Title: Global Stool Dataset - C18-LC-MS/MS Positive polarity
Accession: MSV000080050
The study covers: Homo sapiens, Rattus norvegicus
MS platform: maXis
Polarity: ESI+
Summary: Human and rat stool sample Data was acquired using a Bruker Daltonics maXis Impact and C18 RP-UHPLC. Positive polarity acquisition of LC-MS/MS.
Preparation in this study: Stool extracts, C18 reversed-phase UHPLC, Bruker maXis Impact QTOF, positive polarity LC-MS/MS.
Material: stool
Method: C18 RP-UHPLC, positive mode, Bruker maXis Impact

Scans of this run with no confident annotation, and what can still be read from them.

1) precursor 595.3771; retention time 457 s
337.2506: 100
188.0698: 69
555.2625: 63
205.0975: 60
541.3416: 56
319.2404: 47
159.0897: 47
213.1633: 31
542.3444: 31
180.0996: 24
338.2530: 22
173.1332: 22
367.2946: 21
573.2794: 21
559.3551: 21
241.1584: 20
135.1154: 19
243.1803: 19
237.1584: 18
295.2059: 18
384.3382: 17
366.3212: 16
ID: [M+H]+ of C35H50N2O6; best candidate, uncertain: Trp-CA, CC(CCC(=O)NC(Cc1c[nH]c2ccccc12)C(=O)O)C1CCC2C3C(O)CC4CC(O)CCC4(C)C3CC(O)C12C. Class: Steroids and steroid derivatives. A better scan would help confirm this. Estimated probability 0.64.
Chance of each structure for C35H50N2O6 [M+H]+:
  Trp-CA, CC(CCC(=O)NC(Cc1c[nH]c2ccccc12)C(=O)O)C1CCC2C3C(O)CC4CC(O)CCC4(C)C3CC(O)C12C: 64%
  other: 36%
Peaks:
  542.3444 C32H48NO6+ loss of C3H3N
  541.3416 C35H45N2O3+ loss of 3 H2O
  384.3382 C27H44O+•
  367.2946 C21H39N2O3+
  337.2506 C24H33O+
  319.2404 C24H31+
  295.2059 C21H27O+
  241.1584 C17H21O+
  237.1584 C13H21N2O2+
  213.1633 C16H21+
  205.0975 C11H13N2O2+
  188.0698 C11H10NO2+

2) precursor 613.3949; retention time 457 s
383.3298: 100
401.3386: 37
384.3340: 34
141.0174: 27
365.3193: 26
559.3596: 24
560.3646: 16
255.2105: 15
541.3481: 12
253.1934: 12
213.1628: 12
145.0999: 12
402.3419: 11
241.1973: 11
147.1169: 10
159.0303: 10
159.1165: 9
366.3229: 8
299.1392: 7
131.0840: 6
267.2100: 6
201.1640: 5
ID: [M+H]+ of C33H56O10; a weak lead is cholestane-3,7,12,25-tetrol-3-glucuronide, CC(CCCC(C)(C)O)C1CCC2C3C(O)CC4CC(OC5OC(C(=O)O)C(O)C(O)C5O)CCC4(C)C3CC(O)C12C or something close to it. Class: Steroids and steroid derivatives. Estimated probability 0.51.
Chance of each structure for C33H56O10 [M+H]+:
  cholestane-3,7,12,25-tetrol-3-glucuronide, CC(CCCC(C)(C)O)C1CCC2C3C(O)CC4CC(OC5OC(C(=O)O)C(O)C(O)C5O)CCC4(C)C3CC(O)C12C: 19%
  other: 81%
Peaks:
  559.3596 C33H51O7+ loss of 3 H2O
  541.3481 C33H49O6+ loss of H8O4
  401.3386 C27H45O2+
  383.3298 C27H43O+
  267.2100 C20H27+
  255.2105 C19H27+
  253.1934 C19H25+
  213.1628 C16H21+
  201.1640 C15H21+
  159.1165 C12H15+
  147.1169 C11H15+
  145.0999 C11H13+
  141.0174 C6H5O4+

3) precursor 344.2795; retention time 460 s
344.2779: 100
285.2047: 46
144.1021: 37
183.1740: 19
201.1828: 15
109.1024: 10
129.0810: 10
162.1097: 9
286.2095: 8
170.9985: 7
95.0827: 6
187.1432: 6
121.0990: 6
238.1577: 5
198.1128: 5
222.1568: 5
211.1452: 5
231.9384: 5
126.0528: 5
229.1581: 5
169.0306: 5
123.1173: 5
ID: Ion formula C19H38NO4+; adduct and structure open.

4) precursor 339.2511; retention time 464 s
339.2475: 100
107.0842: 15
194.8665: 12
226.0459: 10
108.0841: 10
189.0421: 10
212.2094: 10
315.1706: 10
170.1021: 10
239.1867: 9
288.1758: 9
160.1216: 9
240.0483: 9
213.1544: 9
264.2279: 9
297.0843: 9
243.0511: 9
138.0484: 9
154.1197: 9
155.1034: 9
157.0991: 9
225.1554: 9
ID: Best ion formula, uncertain: C18H36NaO4+. This ion alone may not settle the call.

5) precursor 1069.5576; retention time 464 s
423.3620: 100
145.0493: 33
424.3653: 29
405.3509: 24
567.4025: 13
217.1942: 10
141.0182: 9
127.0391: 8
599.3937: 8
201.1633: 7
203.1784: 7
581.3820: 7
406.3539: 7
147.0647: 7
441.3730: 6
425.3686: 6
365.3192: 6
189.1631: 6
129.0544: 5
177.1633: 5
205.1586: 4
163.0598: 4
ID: [M+H]+ of C54H84O21; probably Soyasaponin bg, CC1=C(O)C(=O)CC(OC2CC(C)(C)CC3C4=CCC5C6(C)CCC(OC7OC(C(=O)O)C(O)C(O)C7OC7OC(CO)C(O)C(O)C7OC7OC(C)C(O)C(O)C7O)C(C)(CO)C6CCC5(C)C4(C)CCC23C)O1 or a near isomer. Estimated probability 0.72.
Chance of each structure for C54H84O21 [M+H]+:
  Soyasaponin bg, CC1=C(O)C(=O)CC(OC2CC(C)(C)CC3C4=CCC5C6(C)CCC(OC7OC(C(=O)O)C(O)C(O)C7OC7OC(CO)C(O)C(O)C7OC7OC(C)C(O)C(O)C7O)C(C)(CO)C6CCC5(C)C4(C)CCC23C)O1: 72%
  other: 28%
Peaks:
  599.3937 C36H55O7+
  441.3730 C30H49O2+
  423.3620 C30H47O+
  405.3509 C30H45+
  365.3192 C27H41+
  217.1942 C16H25+
  205.1586 C14H21O+
  203.1784 C15H23+
  201.1633 C15H21+
  189.1631 C14H21+
  177.1633 C13H21+
  163.0598 C6H11O5+
  147.0647 C6H11O4+
  145.0493 C6H9O4+
  141.0182 C6H5O4+
  129.0544 C6H9O3+
  127.0391 C6H7O3+

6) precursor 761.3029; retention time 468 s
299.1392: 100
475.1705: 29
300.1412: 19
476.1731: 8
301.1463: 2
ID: [M+H]+ of C39H44N4O12; a weak lead is Bilirubin glucuronide, C=CC1=C(C)C(=Cc2[nH]c(Cc3[nH]c(C=C4NC(=O)C(C)=C4C=C)c(C)c3CCC(=O)O)c(CCC(=O)OC3OC(C(=O)O)C(O)C(O)C3O)c2C)NC1=O or something close to it. Class: Tetrapyrroles and derivatives. Estimated probability 0.53.
Chance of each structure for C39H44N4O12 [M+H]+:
  Bilirubin glucuronide, C=CC1=C(C)C(=Cc2[nH]c(Cc3[nH]c(C=C4NC(=O)C(C)=C4C=C)c(C)c3CCC(=O)O)c(CCC(=O)OC3OC(C(=O)O)C(O)C(O)C3O)c2C)NC1=O: 23%
  mono(glucosyluronic acid)bilirubin, C=CC1=C(C)C(=Cc2[nH]c(Cc3[nH]c(C=C4NC(=O)C(C)=C4C=C)c(C)c3CCC(=O)OC3OC(C(=O)O)C(O)C(O)C3O)c(CCC(=O)O)c2C)NC1=O: 21%
  C=CC1=C(C)C(=Cc2[nH]c(Cc3[nH]c(C=C4NC(=O)C(C)=C4C=C)c(C)c3CCC(=O)O)c(CCC(=O)OC3C(O)C(O)OC(C(=O)O)C3O)c2C)NC1=O: 3%
  C=CC1=C(C)C(=Cc2[nH]c(Cc3[nH]c(C=C4NC(=O)C(C)=C4C=C)c(C)c3CCC(=O)O)c(CCC(=O)OC3C(O)OC(C(=O)O)C(O)C3O)c2C)NC1=O: 3%
  other: 50%
Peaks:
  475.1705 C23H27N2O9+
  299.1392 C17H19N2O3+

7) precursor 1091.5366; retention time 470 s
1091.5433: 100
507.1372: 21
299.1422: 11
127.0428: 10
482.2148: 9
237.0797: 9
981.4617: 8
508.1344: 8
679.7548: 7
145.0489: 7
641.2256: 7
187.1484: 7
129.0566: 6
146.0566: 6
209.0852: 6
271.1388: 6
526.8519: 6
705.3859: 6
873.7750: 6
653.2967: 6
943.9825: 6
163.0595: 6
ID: [M+Na]+ of C54H84O21; a weak lead is Soyasaponin bg, CC1=C(O)C(=O)CC(OC2CC(C)(C)CC3C4=CCC5C6(C)CCC(OC7OC(C(=O)O)C(O)C(O)C7OC7OC(CO)C(O)C(O)C7OC7OC(C)C(O)C(O)C7O)C(C)(CO)C6CCC5(C)C4(C)CCC23C)O1 or something close to it. This ion alone may not settle the call. Estimated probability 0.66.
Peaks:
  1091.5433 precursor
  482.2148 C24H34O10+•
  299.1422 C22H19O+
  271.1388 C10H23O8+
  187.1484 C14H19+
  163.0595 C6H11O5+
  145.0489 C6H9O4+

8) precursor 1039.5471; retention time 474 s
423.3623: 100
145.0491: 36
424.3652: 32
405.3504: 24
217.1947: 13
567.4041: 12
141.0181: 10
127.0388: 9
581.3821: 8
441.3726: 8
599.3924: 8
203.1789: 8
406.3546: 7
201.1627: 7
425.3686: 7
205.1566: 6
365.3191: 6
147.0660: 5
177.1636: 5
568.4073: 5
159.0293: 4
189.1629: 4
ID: [M+H]+ of C53H82O20; probably 3-Rha(1-2)Ara(1-2)GluA-22-DDMP Soyasaponenol B (NMR), CC1=C(O)C(=O)CC(OC2CC(C)(C)CC3C4=CCC5C6(C)CCC(OC7OC(C(=O)O)C(O)C(O)C7OC7OCC(O)C(O)C7OC7OC(C)C(O)C(O)C7O)C(C)(CO)C6CCC5(C)C4(C)CCC23C)O1 or a near isomer. Class: Organooxygen compounds. Estimated probability 0.80.
Chance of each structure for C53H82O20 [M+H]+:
  3-Rha(1-2)Ara(1-2)GluA-22-DDMP Soyasaponenol B (NMR), CC1=C(O)C(=O)CC(OC2CC(C)(C)CC3C4=CCC5C6(C)CCC(OC7OC(C(=O)O)C(O)C(O)C7OC7OCC(O)C(O)C7OC7OC(C)C(O)C(O)C7O)C(C)(CO)C6CCC5(C)C4(C)CCC23C)O1: 80%
  other: 20%
Peaks:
  599.3924 C36H55O7+
  581.3821 C36H53O6+
  441.3726 C30H49O2+
  423.3623 C30H47O+
  405.3504 C30H45+
  365.3191 C27H41+
  217.1947 C16H25+
  203.1789 C15H23+
  201.1627 C15H21+
  189.1629 C14H21+
  177.1636 C13H21+
  159.0293 C6H7O5+
  145.0491 C6H9O4+
  141.0181 C6H5O4+
  127.0388 C6H7O3+

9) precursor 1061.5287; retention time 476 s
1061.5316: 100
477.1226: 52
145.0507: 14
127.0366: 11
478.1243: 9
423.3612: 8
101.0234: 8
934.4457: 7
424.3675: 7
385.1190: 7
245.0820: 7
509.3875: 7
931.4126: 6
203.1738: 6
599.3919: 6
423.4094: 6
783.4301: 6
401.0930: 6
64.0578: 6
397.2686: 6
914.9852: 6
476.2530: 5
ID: [M+Na]+ of C53H82O20; probably 3-Rha(1-2)Ara(1-2)GluA-22-DDMP Soyasaponenol B (NMR), CC1=C(O)C(=O)CC(OC2CC(C)(C)CC3C4=CCC5C6(C)CCC(OC7OC(C(=O)O)C(O)C(O)C7OC7OCC(O)C(O)C7OC7OC(C)C(O)C(O)C7O)C(C)(CO)C6CCC5(C)C4(C)CCC23C)O1 or a near isomer. Class: Organooxygen compounds. This ion alone may not settle the call. Estimated probability 0.74.
Peaks:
  1061.5316 precursor
  934.4457 C46H71NaO18+•
  423.3612 C30H47O+
  397.2686 C24H38NaO3+
  127.0366 C4H8NaO3+
  101.0234 C4H5O3+

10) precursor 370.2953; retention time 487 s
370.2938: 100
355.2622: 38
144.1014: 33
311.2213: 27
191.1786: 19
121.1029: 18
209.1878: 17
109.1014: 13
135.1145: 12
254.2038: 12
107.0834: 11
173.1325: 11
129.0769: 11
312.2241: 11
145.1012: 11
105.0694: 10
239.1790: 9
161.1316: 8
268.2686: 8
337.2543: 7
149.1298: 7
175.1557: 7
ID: Best ion formula, uncertain: C21H40NO4+.

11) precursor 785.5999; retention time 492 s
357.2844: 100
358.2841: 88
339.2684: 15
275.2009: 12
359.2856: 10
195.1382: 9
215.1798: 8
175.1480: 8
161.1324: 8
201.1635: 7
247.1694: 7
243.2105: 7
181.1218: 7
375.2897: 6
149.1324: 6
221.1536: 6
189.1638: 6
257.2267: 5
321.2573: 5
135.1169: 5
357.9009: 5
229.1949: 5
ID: Fragments with one fitting formula: 161.1324 C12H17+, 149.1324 C11H17+, 135.1169 C10H15+.

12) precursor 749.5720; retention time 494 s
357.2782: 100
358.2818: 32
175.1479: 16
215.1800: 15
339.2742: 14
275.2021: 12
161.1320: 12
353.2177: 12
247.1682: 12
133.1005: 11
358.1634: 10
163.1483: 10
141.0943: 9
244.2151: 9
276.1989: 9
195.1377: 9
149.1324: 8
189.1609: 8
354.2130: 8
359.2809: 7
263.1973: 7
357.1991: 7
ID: Best ion formula, uncertain: C48H77O6+. A better scan would help confirm this. Estimated probability 0.78.
Peaks:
  357.2782 C24H37O2+
  247.1682 C16H23O2+
  215.1800 C16H23+
  195.1377 C12H19O2+
  175.1479 C13H19+
  163.1483 C12H19+
  161.1320 C12H17+
  149.1324 C11H17+
  133.1005 C10H13+

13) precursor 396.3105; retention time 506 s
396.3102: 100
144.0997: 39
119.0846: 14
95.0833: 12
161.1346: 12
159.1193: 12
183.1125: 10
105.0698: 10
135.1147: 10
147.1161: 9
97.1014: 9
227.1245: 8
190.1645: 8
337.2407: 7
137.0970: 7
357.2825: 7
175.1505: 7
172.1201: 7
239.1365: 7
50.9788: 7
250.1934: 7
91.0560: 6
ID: Best ion formula, uncertain: C23H42NO4+.

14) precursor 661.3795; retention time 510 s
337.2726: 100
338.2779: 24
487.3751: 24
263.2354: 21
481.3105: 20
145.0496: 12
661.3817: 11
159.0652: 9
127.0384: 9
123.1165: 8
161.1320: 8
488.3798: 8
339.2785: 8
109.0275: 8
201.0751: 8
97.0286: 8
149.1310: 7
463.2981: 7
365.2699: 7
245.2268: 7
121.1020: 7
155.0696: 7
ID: Best ion formula, uncertain: C33H57O13+. Estimated probability 0.65.
Peaks:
  661.3817 precursor
  487.3751 C31H51O4+ loss of C2H6O9
  337.2726 C21H37O3+
  263.2354 C18H31O+
  245.2268 C18H29+
  201.0751 C9H13O5+
  161.1320 C12H17+
  159.0652 C7H11O4+
  155.0696 C8H11O3+
  145.0496 C6H9O4+
  127.0384 C6H7O3+
  123.1165 C9H15+
  109.0275 C6H5O2+
  97.0286 C5H5O2+

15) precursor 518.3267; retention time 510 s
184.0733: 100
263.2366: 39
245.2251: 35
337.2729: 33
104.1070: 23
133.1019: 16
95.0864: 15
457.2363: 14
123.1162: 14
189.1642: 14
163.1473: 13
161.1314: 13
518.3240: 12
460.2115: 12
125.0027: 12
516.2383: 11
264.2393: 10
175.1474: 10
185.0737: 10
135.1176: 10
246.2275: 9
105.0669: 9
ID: Best ion formula, uncertain: C26H49NO7P+. A better scan would help confirm this. Estimated probability 0.83.
Peaks:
  518.3240 precursor
  337.2729 C21H37O3+ loss of C5H12NO4P
  263.2366 C18H31O+
  245.2251 C18H29+
  189.1642 C14H21+
  184.0733 C5H15NO4P+
  175.1474 C13H19+
  163.1473 C12H19+
  161.1314 C12H17+
  123.1162 C9H15+
  104.1070 C5H14NO+

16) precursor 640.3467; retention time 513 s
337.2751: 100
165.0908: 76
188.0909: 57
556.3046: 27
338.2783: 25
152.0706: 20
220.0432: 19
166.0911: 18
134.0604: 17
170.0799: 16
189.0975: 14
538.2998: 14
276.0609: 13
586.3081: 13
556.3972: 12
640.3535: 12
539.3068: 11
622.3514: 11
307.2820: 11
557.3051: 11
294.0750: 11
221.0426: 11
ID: [M+H]+ of C29H54NO12P; a weak lead is Hexosyl LPE 18:2, CCCCCC=CCC=CCCCCCCCC(=O)OC(CO)COP(=O)(O)OCCNC1OC(CO)C(O)C(O)C1O or something close to it. Estimated probability 0.56.
Chance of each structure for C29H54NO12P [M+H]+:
  Hexosyl LPE 18:2, CCCCCC=CCC=CCCCCCCCC(=O)OC(CO)COP(=O)(O)OCCNC1OC(CO)C(O)C(O)C1O: 24%
  CCCCCC=CCC=CCCCCCCCC(=O)OC(CO)COP(=O)(O)OCCNCC1(O)OCC(O)C(O)C1O: 11%
  CCCCCC=CCC=CCCCCCCCC(=O)OCC(O)COP(=O)(O)OCCNCC1(O)OCC(O)C(O)C1O: 9%
  other: 56%
Peaks:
  556.3046 C28H47NO8P+ loss of CH8O4
  337.2751 C24H35N+•
  294.0750 C17H12NO4+
  276.0609 C10H15NO6P+
  221.0426 C4H14O8P+
  188.0909 C8H14NO4+
  170.0799 C8H12NO3+
  165.0908 C10H13O2+
  152.0706 C8H10NO2+
  134.0604 C8H8NO+

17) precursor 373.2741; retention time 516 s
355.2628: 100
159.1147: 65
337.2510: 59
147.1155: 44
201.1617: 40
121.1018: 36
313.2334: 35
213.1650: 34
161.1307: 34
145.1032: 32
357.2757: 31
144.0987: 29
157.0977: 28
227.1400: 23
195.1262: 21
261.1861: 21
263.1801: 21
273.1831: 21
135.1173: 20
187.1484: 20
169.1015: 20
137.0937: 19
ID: Ion formula C24H37O3+; adduct and structure open. Much of the strong signal is not assigned to this ion.

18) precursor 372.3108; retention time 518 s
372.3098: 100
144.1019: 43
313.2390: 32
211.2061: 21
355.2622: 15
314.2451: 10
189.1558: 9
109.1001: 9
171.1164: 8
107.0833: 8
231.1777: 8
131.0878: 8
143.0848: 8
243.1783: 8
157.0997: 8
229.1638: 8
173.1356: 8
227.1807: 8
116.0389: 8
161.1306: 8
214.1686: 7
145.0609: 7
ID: Best ion formula, uncertain: C21H42NO4+.

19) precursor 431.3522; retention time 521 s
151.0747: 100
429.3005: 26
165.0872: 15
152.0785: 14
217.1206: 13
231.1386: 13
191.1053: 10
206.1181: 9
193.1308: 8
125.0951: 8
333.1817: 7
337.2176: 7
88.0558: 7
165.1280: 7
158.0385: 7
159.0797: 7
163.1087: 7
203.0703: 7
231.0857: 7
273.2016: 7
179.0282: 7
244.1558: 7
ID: Best ion formula, uncertain: C28H47O3+. Estimated probability 0.77.
Peaks:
  231.1386 C15H19O2+
  217.1206 C14H17O2+
  191.1053 C12H15O2+
  159.0797 C11H11O+
  151.0747 C9H11O2+
  125.0951 C8H13O+

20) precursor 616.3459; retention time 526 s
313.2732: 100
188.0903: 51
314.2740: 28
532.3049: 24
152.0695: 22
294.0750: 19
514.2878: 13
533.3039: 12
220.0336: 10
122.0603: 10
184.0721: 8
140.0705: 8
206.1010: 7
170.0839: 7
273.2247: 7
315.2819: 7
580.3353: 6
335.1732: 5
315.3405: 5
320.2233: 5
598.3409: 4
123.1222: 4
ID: Ion C27H55NO12P+, likely [M+H]+ of C27H54NO12P; structure open. Class: Glycerophospholipids. Estimated probability 0.87.
Chance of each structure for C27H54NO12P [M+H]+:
  CCCCCCCCCCCCCCCC(=O)OCC(O)COP(=O)(O)OCCNCC1(O)OCC(O)C(O)C1O: 41%
  CCCCCCCCCCCCCCCC(=O)OC(CO)COP(=O)(O)OCCNCC1(O)OCC(O)C(O)C1O: 13%
  other: 46%
Peaks:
  532.3049 C26H47NO8P+ loss of CH8O4
  313.2732 C19H37O3+
  206.1010 C8H16NO5+
  188.0903 C8H14NO4+
  184.0721 C5H15NO4P+
  152.0695 C8H10NO2+
  140.0705 C7H10NO2+
  122.0603 C7H8NO+

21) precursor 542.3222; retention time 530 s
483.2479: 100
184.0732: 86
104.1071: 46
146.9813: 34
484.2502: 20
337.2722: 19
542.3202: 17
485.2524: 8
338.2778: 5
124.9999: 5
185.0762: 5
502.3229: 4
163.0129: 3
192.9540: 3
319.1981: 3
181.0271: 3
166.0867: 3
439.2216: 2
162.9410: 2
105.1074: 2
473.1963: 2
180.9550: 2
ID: Likely the lipid LPC 18:2 (C26H50NO7P, [M+Na]+). Estimated probability 0.80.
Peaks:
  542.3202 precursor
  483.2479 C23H41NaO7P+ loss of C3H9N
  146.9813 C2H5NaO4P+
  104.1071 C5H14NO+

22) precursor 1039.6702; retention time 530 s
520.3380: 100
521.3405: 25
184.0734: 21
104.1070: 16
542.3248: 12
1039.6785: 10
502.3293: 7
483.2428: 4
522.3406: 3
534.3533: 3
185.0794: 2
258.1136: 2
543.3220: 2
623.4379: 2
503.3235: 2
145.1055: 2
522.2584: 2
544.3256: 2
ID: Best ion formula, uncertain: C52H101N2O14P2+. Much of the strong signal is not assigned to this ion.
